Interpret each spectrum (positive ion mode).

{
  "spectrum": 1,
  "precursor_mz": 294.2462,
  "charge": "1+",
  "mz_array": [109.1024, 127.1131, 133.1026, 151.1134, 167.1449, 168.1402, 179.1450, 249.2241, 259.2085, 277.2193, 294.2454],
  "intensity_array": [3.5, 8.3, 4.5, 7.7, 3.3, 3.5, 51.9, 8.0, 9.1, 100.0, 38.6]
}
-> Tentative composition C18H32NO2+. Elutes at 393 s.
Peak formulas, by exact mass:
  m/z 294.2454 precursor
  m/z 277.2193 C18H29O2+ (NH3 lost)
  m/z 259.2085 C18H27O+ (H2O + NH3 lost)
  m/z 249.2241 C17H29O+ (CH3NO lost)
  m/z 179.1450 C12H19O+
  m/z 151.1134 C10H15O+
  m/z 133.1026 C10H13+
  m/z 127.1131 C8H15O+

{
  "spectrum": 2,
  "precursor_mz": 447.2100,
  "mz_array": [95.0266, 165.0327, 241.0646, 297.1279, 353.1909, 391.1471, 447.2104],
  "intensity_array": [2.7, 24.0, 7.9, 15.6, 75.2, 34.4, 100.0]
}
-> Losses from the precursor: C4H8 to 391.1471. Tentative formulas, best first: C22H31N4O4S+, score 0.11. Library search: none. Elutes at 394 s.

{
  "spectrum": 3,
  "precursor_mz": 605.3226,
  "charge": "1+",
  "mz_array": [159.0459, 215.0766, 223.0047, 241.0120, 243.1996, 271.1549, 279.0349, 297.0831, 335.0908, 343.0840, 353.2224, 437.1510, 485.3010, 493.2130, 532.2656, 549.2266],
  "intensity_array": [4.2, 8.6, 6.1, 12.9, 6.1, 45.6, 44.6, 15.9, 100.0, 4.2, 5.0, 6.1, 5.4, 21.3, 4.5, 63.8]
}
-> Ion formula C33H51O6P2+; adduct and structure open. This scan alone may not settle the call. Some main peaks are unassigned, so the spectrum may be mixed. Elutes at 317 s.

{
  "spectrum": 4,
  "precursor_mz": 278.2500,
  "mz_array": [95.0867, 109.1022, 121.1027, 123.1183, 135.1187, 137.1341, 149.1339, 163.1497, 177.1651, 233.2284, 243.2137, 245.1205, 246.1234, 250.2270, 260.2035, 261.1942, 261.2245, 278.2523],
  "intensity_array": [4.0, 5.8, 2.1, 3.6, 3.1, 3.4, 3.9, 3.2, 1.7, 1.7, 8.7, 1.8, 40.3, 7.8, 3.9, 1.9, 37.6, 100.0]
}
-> Ion formula C18H32NO+; adduct and structure open. Elutes at 326 s.
Peak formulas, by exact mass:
  m/z 278.2523 precursor
  m/z 261.2245 C18H29O+ (NH3 lost)
  m/z 243.2137 C18H27+ (H2O + NH3 lost)
  m/z 233.2284 C17H29+ (CH3NO lost)
  m/z 177.1651 C13H21+
  m/z 163.1497 C12H19+
  m/z 149.1339 C11H17+
  m/z 137.1341 C10H17+
  m/z 135.1187 C10H15+
  m/z 123.1183 C9H15+
  m/z 121.1027 C9H13+
  m/z 109.1022 C8H13+
  m/z 95.0867 C7H11+

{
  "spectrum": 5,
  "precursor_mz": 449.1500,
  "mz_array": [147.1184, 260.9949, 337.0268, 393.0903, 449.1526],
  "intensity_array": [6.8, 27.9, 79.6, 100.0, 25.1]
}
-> Losses from the precursor: C4H8 to 393.0903. Tentative formulas, best first: C21H26N2O7P+, score 0.08. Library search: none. Elutes at 355 s.

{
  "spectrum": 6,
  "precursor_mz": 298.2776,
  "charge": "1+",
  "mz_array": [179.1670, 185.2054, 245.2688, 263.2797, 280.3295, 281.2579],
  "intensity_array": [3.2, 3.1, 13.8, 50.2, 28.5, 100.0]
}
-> Ion formula C18H36NO2+; adduct and structure open. This scan alone may not settle the call. Some main peaks are unassigned, so the spectrum may be mixed. Elutes at 365 s.

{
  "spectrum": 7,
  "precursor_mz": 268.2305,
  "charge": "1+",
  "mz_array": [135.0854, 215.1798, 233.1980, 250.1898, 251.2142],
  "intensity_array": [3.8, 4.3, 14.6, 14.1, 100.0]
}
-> Ion formula C16H30NO2+; adduct and structure open. This scan alone may not settle the call. Some main peaks are unassigned, so the spectrum may be mixed. Elutes at 322 s.

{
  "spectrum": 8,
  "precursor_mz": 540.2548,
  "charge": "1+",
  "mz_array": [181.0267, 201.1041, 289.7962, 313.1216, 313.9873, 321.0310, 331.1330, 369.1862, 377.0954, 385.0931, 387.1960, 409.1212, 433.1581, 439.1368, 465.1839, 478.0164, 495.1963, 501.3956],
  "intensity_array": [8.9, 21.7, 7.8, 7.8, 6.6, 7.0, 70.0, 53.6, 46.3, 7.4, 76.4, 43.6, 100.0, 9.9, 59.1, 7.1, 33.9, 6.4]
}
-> Losses from the precursor: C2H7N to 495.1963. Tentative formulas, best first: C30H39NO6P+, score 0.10. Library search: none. Elutes at 349 s.

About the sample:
Sample origin: Mus musculus
Acquired on: LTQ Orbitrap Velos
Study design: Lipidomics of mouse dendritic cells infected with wild-type West Nile virus (NY strain), compared with mock-inoculated and untreated cells. Cells were sampled over a time course from 0 to 24 hours with two biological replicates per condition.
Preparation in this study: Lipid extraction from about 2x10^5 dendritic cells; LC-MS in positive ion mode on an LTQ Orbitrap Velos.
This injection: material: dendritic cells; treatment: West Nile virus wild type (WNV-NY); method: lipidomics, positive mode, LTQ Orbitrap Velos; time: 4 h
Project: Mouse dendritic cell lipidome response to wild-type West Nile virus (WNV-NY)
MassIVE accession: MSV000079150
